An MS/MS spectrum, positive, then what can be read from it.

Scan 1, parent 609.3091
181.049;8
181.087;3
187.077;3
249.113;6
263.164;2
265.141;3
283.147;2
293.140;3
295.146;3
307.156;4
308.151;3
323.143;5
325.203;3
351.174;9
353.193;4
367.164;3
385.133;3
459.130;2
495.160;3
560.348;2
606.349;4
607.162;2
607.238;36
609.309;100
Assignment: Best ion formula, uncertain: C26H50NaO14+. Another ion of the same compound would help confirm this. Elutes at 3.9 min.

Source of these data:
Organism or sample type: Homo sapiens
Mass spectrometer: maXis
Preparation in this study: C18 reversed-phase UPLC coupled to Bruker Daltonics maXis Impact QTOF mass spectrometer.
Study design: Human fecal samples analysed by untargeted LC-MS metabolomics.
Material: feces
Method: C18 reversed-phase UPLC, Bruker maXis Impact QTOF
Study: ONR - Human- QTOF
